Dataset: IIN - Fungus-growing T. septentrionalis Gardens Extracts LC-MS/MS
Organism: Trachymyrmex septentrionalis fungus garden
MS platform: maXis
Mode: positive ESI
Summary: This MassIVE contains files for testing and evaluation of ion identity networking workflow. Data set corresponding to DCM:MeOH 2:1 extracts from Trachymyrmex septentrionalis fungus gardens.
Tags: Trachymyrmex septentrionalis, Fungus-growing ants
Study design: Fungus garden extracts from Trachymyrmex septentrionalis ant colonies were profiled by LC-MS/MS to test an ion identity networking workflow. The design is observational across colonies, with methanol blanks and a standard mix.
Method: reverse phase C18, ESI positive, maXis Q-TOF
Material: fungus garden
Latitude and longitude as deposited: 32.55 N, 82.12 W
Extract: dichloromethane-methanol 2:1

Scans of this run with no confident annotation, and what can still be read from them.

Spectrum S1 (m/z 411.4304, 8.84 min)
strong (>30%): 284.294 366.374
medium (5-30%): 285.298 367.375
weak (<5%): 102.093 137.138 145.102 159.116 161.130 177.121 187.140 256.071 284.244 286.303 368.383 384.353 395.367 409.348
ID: Precursor loses C2H7N to 366.374. Candidate ion formulas, none certain: C26H55N2O+ (47% of fragment height).

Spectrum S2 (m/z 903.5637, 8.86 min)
strong (>30%): 366.373 [C24H48NO+] 538.259 565.248 [C33H33N4O5+] 625.267 [C35H37N4O7+] 626.263
medium (5-30%): 121.101 [C9H13+] 473.355 503.241 521.261 [C30H37N2O6+] 537.246 539.267 566.239 581.282 606.250 [C37H36NO7+] 607.255 [C35H35N4O6+] 624.273 [C36H38N3O7+] 885.575 886.565
ID: Best ion formula, uncertain: C55H75N4O7+. This scan alone may not settle the call. (p = 0.76).
Structure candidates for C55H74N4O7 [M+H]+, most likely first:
  11% C=Cc1c(C)c2cc3nc(c4c5nc(cc6[nH]c(cc1[nH]2)c(C)c6CC)C(C)=C5C(=O)OC4(O)C(=O)OC)C(CCC(=O)OCC=C(C)CCCC(C)CCCC(C)CCCC(C)C)C3C
  4% C=Cc1c(C)c2cc3nc(c4c5nc(cc6[nH]c(cc1[nH]2)c(C)c6CC)C(C)=C5C1(O)OOC41C(=O)OC)C(CCC(=O)OCC=C(C)CCCC(C)CCCC(C)CCCC(C)C)C3C
  85% other

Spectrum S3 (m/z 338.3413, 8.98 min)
strong (>30%): 256.265 [C16H34NO+ (loss of C6H10)]
medium (5-30%): 102.090 [C5H12NO+] 257.266 338.342 [precursor]
weak (<5%): 100.078 111.115 116.103 119.084 130.122 170.153 172.119 226.223 232.129 240.182 258.268 298.231 321.325 336.331
ID: Tentatively N-cyclohexylhexadecanamide, CCCCCCCCCCCCCCCC(=O)NC1CCCCC1 or a related isomer (C22H43NO, [M+H]+). This scan alone may not settle the call. (p = 0.67).
Structure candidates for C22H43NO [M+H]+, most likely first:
  67% N-cyclohexylhexadecanamide, CCCCCCCCCCCCCCCC(=O)NC1CCCCC1
  33% other

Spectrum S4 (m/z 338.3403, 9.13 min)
strong (>30%): 256.263 [C16H34NO+ (loss of C6H10)]
medium (5-30%): 257.265 338.343 [precursor]
weak (<5%): 103.090 109.109 114.088 121.099 126.092 144.137 163.152 182.187 185.127 200.202 258.266 259.289 294.336 297.283 308.327
ID: C22H44NO+; most likely C22H43NO as [M+H]+. No structure assigned. This scan alone may not settle the call. (p = 0.75).
Structure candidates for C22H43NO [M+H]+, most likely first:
  27% N-cyclohexylhexadecanamide, CCCCCCCCCCCCCCCC(=O)NC1CCCCC1
  73% other

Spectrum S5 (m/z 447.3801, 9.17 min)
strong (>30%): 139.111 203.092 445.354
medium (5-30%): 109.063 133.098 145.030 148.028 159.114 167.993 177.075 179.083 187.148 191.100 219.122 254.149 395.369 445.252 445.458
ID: Best ion formula, uncertain: C29H51O3+. Another ion of the same compound would help confirm this. Some main peaks are unassigned, so the spectrum may be mixed.

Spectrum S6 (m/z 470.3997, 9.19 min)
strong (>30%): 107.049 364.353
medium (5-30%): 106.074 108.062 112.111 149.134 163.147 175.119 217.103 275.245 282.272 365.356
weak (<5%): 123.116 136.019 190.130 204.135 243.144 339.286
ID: Best ion formula, uncertain: C31H52NO2+. Another ion of the same compound would help confirm this. Some main peaks are unassigned, so the spectrum may be mixed.

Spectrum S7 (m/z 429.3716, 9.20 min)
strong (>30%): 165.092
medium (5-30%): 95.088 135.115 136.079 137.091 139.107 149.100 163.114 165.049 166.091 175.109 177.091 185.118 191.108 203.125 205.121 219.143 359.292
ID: Ion formula C29H49O2+; adduct and structure open.

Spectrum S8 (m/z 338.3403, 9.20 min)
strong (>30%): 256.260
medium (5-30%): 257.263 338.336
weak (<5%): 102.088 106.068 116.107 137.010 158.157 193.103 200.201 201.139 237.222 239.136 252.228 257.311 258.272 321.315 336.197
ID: Ion formula C22H44NO+; adduct and structure open. This scan alone may not settle the call. Some main peaks are unassigned, so the spectrum may be mixed.

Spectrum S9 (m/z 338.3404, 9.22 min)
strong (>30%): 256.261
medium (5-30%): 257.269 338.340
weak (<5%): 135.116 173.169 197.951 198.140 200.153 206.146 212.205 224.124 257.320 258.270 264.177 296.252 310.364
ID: Ion formula C22H44NO+; adduct and structure open. This scan alone may not settle the call.

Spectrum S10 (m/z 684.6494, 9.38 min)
strong (>30%): 252.270 [C17H34N+] 264.269 [C18H34N+] 282.276 300.291 [C18H38NO2+] 648.625 [C42H82NO3+ (loss of 2 H2O)] 666.642 [C42H84NO4+ (loss of H2O)]
medium (5-30%): 105.073 135.113 223.062 253.277 260.237 [C18H30N+] 265.248 266.251 283.276 301.292 346.256 634.582 667.641
ID: Ion formula C42H86NO5+; adduct and structure open. (p = 1.00)

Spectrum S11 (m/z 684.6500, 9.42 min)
strong (>30%): 264.269 [C18H34N+] 282.277 [C18H36NO+] 300.287 [C18H38NO2+] 666.634 [C42H84NO4+ (loss of H2O)]
medium (5-30%): 213.072 252.267 [C17H34N+] 265.252 [C18H33O+] 266.250 [C17H32NO+] 283.279 301.287 [C22H37+] 630.613 [C42H80NO2+ (loss of 3 H2O)] 648.629 [C42H82NO3+ (loss of 2 H2O)] 649.630 667.649 668.657
weak (<5%): 270.276 384.392 440.408 [C27H54NO3+]
ID: A weak lead: Cer 42:0;O4, C42H85NO5, [M+H]+. (p = 0.51)

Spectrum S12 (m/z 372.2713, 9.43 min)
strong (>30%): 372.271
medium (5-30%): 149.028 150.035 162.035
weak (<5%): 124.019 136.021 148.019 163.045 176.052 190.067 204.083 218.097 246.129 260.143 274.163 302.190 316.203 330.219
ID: Best ion formula, uncertain: C24H38NS+. This scan alone may not settle the call.

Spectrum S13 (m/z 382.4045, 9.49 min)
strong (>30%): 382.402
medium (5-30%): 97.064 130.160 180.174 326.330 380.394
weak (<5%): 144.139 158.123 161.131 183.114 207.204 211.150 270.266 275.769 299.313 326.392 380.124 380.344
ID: Ion formula C25H52NO+; adduct and structure open. This scan alone may not settle the call.

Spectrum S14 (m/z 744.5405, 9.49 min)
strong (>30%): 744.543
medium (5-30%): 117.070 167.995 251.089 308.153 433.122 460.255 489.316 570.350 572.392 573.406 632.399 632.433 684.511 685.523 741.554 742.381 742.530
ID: Low-mass fragments fit 117.070 C9H9+.

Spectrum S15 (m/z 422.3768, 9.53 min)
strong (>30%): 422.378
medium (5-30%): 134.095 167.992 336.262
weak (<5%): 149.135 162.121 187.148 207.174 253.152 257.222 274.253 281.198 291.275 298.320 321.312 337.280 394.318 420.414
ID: Best ion formula, uncertain: C30H48N+. This scan alone may not settle the call.

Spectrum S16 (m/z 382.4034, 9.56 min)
strong (>30%): 382.403 [precursor]
medium (5-30%): 130.159 [C8H20N+] 326.339 [C21H44NO+ (loss of C4H8)]
weak (<5%): 116.108 [C6H14NO+] 116.141 144.180 158.154 [C9H20NO+] 159.105 199.962 209.214 248.121 270.278 [C17H36NO+] 271.279 298.315 312.329 327.341 328.346 380.385
ID: Best ion formula, uncertain: C25H52NO+. This scan alone may not settle the call. (p = 0.80)

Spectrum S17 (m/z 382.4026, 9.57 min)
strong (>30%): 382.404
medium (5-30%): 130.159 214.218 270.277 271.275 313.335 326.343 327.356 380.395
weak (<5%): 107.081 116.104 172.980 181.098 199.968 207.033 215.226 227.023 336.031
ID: Ion formula C25H52NO+; adduct and structure open. This scan alone may not settle the call.

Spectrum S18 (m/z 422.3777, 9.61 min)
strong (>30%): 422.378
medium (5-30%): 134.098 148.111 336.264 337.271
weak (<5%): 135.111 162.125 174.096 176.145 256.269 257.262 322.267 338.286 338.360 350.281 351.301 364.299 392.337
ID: Best ion formula, uncertain: C30H48N+.

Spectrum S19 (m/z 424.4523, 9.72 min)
strong (>30%): 256.261 [C16H34NO+]
medium (5-30%): 257.263 422.382
weak (<5%): 95.089 107.034 113.132 135.121 146.990 149.119 188.139 189.166 191.107 191.243 241.200 261.101 337.263 392.357 421.232
ID: C28H58NO+; most likely C28H57NO as [M+H]+. No structure assigned. (p = 0.85).
Structure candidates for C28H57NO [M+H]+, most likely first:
  20% N-dodecylhexadecanamide, CCCCCCCCCCCCCCCC(=O)NCCCCCCCCCCCC
  80% other

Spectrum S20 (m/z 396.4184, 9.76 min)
strong (>30%): 326.339 [C21H44NO+ (loss of C5H10)] 396.419 [precursor]
medium (5-30%): 96.077 130.075 130.160 [C8H20N+] 131.083 135.111 158.191 [C10H24N+] 241.201 294.310 312.341 327.333 327.363 [C22H47O+ (loss of C4H7N)] 394.406
weak (<5%): 159.115 217.156 256.248 285.302
ID: Best ion formula, uncertain: C26H54NO+. (p = 0.81)

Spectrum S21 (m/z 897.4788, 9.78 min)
strong (>30%): 563.223 [C32H35O9+] 619.286 [C36H43O9+] 675.349 [C40H51O9+]
medium (5-30%): 107.045 163.111 [C11H15O+] 205.122 [C13H17O2+] 219.172 339.291 [C21H39O3+] 415.171 563.402 564.226 620.290 676.342 732.401
weak (<5%): 622.270 644.444 768.352 823.384
ID: Best ion formula, uncertain: C53H69O12+. (p = 0.57).
Structure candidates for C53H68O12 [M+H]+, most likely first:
  14% CC(C)(C)c1cc(CCC(=O)OCC(COC(=O)CCc2ccc(O)cc2)(COC(=O)CCc2ccc(O)cc2)COC(=O)CCc2cc(C(C)(C)C)c(O)c(C(C)(C)C)c2)ccc1O (in silico)
  86% other

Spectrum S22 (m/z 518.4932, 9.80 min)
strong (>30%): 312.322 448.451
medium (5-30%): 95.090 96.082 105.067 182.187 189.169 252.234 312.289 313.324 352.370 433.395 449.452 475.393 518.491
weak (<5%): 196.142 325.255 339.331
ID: Best ion formula, uncertain: C34H64NO2+. This scan alone may not settle the call. Some main peaks are unassigned, so the spectrum may be mixed.

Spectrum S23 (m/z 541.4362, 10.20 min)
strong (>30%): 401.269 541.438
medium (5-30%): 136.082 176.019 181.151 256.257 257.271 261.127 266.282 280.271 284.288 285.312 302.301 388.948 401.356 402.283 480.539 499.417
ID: Best ion formula, uncertain: C30H63NaO4P+. Another ion of the same compound would help confirm this.

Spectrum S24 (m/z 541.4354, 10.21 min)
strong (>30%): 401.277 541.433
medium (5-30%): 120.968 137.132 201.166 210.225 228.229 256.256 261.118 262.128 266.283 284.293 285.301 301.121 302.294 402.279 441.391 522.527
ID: Best ion formula, uncertain: C30H63NaO4P+. Another ion of the same compound would help confirm this.

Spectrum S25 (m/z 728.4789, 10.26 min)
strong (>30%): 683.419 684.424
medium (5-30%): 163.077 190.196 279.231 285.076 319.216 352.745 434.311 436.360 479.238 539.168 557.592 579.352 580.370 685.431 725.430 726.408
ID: Precursor loses C2H7N to 683.419.
